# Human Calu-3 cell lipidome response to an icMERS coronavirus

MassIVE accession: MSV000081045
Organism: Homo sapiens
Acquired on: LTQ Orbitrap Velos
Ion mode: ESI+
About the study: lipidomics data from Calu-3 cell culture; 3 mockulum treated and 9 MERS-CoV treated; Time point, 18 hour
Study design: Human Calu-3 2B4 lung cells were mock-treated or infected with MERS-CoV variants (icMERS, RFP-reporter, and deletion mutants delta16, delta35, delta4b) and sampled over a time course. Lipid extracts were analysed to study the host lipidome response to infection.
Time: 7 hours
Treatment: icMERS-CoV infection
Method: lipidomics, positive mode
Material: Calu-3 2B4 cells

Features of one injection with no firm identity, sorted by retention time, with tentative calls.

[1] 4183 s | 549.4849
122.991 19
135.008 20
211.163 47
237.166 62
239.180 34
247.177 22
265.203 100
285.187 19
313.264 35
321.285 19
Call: The ion is C35H65O4+. This scan alone may not settle the call.

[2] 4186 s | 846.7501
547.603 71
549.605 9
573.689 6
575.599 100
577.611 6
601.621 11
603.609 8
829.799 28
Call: Ion formula probably C53H100NO6+.
Peaks:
603.609 C41H79O2+

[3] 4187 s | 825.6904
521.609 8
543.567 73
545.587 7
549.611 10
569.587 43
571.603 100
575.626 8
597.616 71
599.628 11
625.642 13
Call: Ion formula probably C51H94NaO6+. This scan alone may not settle the call.

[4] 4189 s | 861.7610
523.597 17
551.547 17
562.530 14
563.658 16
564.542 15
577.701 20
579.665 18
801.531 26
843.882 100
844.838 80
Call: Ion formula probably C53H101N2O6+. Another ion of the same compound would help confirm this.

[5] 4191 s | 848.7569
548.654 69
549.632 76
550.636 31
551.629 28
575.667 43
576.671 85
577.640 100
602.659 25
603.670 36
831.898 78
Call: Ion formula probably C53H100NO6+. What was isolated is the M+2 isotope of that ion.

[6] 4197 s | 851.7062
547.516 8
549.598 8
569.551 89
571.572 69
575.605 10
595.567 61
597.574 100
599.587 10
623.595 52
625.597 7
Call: Ion formula probably C53H96NaO6+. Class: Glycerolipids. This scan alone may not settle the call.
Peaks:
549.598 C38H77O+
569.551 C36H73O4+
595.567 C38H75O4+
623.595 C40H79O4+

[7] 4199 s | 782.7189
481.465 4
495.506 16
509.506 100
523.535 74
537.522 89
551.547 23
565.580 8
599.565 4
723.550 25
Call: Ion formula probably C48H96NO6+.

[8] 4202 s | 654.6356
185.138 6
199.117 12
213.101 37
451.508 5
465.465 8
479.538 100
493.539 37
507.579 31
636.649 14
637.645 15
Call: Ion formula probably C41H84NO4+. This scan alone may not settle the call.

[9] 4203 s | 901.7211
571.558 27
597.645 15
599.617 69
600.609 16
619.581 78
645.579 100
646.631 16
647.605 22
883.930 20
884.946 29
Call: Ion formula probably C57H98NaO6+. This scan alone may not settle the call.

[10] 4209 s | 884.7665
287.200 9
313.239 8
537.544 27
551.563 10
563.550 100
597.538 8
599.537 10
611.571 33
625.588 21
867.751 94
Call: Ion formula probably C56H102NO6+. This scan alone may not settle the call.

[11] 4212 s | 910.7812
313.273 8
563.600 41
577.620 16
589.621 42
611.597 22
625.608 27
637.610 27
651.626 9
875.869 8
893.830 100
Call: Ion formula probably C58H104NO6+.

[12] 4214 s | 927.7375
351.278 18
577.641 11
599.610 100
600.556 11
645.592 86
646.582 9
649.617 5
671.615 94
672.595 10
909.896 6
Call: Ion formula probably C59H100NaO6+.
Peaks:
645.592 C44H78NaO+
671.615 C41H83O6+

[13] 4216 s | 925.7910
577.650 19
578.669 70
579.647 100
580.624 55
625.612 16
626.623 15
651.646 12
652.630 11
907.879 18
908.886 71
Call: Ion formula probably C58H105N2O6+. Another ion of the same compound would help confirm this.

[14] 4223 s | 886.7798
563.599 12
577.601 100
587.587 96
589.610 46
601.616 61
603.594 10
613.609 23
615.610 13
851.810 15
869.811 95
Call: The ion is C56H104NO6+. This scan alone may not settle the call.

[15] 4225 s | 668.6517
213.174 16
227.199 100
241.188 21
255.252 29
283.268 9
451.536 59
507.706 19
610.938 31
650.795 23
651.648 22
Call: Ion formula probably C42H86NO4+.

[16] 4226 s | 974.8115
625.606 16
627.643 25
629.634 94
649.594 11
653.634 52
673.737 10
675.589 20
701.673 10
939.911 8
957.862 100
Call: Ion formula probably C63H108NO6+.

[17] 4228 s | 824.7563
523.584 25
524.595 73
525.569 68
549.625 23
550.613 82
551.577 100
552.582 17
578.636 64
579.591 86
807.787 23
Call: Ion formula probably C51H100NO6+. What was isolated is the M+2 isotope of that ion.

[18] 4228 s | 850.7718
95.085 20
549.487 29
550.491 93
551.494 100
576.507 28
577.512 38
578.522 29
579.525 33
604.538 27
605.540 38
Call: Ion formula probably C53H102NO6+. What was isolated is the M+2 isotope of that ion.

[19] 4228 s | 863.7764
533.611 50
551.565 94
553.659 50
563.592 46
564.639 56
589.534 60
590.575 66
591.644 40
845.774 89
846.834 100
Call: Ion formula probably C53H103N2O6+. Another ion of the same compound would help confirm this.

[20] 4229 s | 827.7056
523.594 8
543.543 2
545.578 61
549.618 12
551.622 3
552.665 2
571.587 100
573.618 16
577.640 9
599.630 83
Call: The ion is C51H96NaO6+. This scan alone may not settle the call.

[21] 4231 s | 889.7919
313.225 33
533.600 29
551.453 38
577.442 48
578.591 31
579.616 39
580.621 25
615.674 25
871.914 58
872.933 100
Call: Ion formula probably C55H105N2O6+. Another ion of the same compound would help confirm this.

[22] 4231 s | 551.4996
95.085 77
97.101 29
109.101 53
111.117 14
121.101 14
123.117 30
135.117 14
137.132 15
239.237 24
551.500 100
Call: Ion formula probably C35H67O4+. This scan alone may not settle the call.
Peaks:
95.085 C7H11+
97.101 C7H13+
109.101 C8H13+
111.117 C8H15+
121.101 C9H13+
123.117 C9H15+
135.117 C10H15+
137.132 C10H17+
239.237 C16H31O+
551.500 C35H67O4+ (precursor)

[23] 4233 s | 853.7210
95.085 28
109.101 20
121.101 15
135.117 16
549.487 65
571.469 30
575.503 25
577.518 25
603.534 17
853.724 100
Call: Ion formula probably C53H98NaO6+.
Peaks:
95.085 C7H11+
109.101 C8H13+
121.101 C9H13+
135.117 C10H15+
571.469 C35H64NaO4+
575.503 C37H67O4+
853.724 C53H98NaO6+ (precursor)

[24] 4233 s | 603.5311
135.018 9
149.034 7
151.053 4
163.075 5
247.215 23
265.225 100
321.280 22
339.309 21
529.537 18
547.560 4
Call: The ion is C39H71O4+. This scan alone may not settle the call.

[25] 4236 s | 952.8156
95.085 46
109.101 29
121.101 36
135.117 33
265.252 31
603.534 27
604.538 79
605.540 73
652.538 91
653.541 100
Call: Ion formula probably C61H108NO6+. Class: Glycerolipids. What was isolated is the M+2 isotope of that ion.

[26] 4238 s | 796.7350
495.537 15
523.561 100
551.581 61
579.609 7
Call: Ion formula probably C49H98NO6+. This scan alone may not settle the call.

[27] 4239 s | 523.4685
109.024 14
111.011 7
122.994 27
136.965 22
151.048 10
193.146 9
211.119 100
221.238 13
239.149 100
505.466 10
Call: The ion is C33H63O4+. This scan alone may not settle the call.

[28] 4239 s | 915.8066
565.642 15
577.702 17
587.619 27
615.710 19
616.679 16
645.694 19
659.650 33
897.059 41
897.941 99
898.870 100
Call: Ion formula probably C57H107N2O6+. Another ion of the same compound would help confirm this.

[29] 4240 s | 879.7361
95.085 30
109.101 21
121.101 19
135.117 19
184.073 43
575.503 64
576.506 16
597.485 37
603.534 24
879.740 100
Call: Low-mass fragments fit 135.117 C10H15+, 121.101 C9H13+, 109.101 C8H13+, 95.085 C7H11+. No formula scored well. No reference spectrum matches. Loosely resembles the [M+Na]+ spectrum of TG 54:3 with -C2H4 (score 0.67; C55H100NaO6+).

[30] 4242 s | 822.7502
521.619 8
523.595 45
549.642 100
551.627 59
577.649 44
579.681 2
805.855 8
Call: The ion is C51H100NO6+. This scan alone may not settle the call.
